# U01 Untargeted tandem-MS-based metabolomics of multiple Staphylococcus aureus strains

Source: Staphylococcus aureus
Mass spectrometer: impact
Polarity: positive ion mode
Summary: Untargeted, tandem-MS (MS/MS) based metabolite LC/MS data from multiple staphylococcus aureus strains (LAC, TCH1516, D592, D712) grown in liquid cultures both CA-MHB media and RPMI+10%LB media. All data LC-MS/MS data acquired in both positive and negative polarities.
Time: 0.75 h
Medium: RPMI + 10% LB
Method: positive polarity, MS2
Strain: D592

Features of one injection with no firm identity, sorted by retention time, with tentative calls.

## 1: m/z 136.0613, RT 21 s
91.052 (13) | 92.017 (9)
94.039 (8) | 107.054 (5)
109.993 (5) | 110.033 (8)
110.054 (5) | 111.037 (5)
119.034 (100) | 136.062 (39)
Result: Composition C5H6N5+; not identified further. A better scan would help confirm this. (p = 0.96).
Fragment ions: 94.039: C4H4N3+ loss of CH2N2 | 119.034: C5H3N4+ loss of NH3 | 136.062: C5H6N5+ precursor

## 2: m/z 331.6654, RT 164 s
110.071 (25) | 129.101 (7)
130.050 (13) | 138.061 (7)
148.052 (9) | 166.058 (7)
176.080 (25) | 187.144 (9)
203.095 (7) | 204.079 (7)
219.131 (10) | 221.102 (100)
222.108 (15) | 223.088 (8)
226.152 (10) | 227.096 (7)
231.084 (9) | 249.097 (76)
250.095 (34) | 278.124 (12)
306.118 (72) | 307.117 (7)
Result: No confident formula. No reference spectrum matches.

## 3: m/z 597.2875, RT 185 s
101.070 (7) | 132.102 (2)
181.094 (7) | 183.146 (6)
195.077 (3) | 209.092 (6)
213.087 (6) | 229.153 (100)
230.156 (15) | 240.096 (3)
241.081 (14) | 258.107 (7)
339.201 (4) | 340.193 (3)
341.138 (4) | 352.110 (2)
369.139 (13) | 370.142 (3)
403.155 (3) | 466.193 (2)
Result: Tentative composition C26H41N6O10+. (p = 0.81).
Fragment ions: 101.070: C4H9N2O+ | 209.092: C10H13N2O3+ | 229.153: C11H21N2O3+ | 258.107: C10H16N3O5+ | 369.139: C15H21N4O7+

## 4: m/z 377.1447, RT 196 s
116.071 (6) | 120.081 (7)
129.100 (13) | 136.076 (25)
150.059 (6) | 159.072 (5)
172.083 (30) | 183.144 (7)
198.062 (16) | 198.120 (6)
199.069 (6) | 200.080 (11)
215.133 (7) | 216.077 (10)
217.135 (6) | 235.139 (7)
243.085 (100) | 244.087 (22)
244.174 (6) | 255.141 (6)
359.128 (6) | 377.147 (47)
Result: Likely Riboflavin, Cc1cc2nc3c(=O)[nH]c(=O)nc-3n(CC(O)C(O)C(O)CO)c2cc1C (C17H20N4O6, [M+H]+). Class: Pteridines and derivatives. (p = 0.74).
Structure candidates for C17H20N4O6 [M+H]+, most likely first: Riboflavin, Cc1cc2nc3c(=O)[nH]c(=O)nc-3n(CC(O)C(O)C(O)CO)c2cc1C, p=0.74 | Cc1cc2nc(-c3nnco3)c(=O)n(CC(O)C(O)C(O)CO)c2cc1C, p=0.06 | Cc1cc2nc3[nH]c(=O)n(CC(O)C(O)C(O)CO)c(=O)c3nc2cc1C, p=0.05 | none of these, p=0.15
Fragment ions: 116.071: C5H10NO2+ | 120.081: C8H10N+ | 136.076: C8H10NO+ | 199.069: C8H11N2O4+ | 200.080: C11H10N3O+ | 377.147: C17H21N4O6+ precursor

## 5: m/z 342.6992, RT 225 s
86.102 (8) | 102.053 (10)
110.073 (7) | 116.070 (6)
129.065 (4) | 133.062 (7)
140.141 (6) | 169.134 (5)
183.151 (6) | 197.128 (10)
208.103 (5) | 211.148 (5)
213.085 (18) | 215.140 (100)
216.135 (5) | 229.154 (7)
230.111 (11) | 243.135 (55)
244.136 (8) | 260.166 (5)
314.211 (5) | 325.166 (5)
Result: Fragments with one fitting formula: 140.141 C9H18N+, 116.070 C5H10NO2+, 102.053 C4H8NO2+. No confident formula. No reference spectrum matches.

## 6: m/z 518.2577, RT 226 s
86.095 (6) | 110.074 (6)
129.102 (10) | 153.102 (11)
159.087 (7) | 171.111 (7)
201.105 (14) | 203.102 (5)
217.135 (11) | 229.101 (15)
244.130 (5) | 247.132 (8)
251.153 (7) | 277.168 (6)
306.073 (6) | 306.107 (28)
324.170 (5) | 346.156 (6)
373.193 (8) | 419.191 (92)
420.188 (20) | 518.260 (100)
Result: Ion C23H37N5NaO7+, likely [M+Na]+ of C23H37N5O7; structure open. A better scan would help confirm this. (p = 0.80).
Fragment ions: 86.095: C5H12N+ | 129.102: C6H13N2O+ | 153.102: C8H13N2O+ | 159.087: C5H11N4O2+ | 171.111: C8H15N2O2+ | 247.132: C15H19O3+ | 251.153: C17H19N2+ | 306.073: C13H12N3O6+ | 518.260: C23H37N5NaO7+ precursor

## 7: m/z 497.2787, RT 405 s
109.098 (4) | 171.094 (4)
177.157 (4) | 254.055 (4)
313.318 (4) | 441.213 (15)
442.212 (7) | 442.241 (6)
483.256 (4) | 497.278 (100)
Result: [M+Na]+ of C28H43O4P; best candidate, uncertain: bis(2,4-ditert-butylphenyl) hydrogen phosphate, CC(C)(C)c1ccc(OP(=O)(O)Oc2ccc(C(C)(C)C)cc2C(C)(C)C)c(C(C)(C)C)c1. Class: Organic phosphoric acids and derivatives. This ion alone may not settle the call. (p = 0.54).
Fragment ions: 441.213: C24H35NaO4P+ loss of C4H8 | 497.278: C28H43NaO4P+ precursor
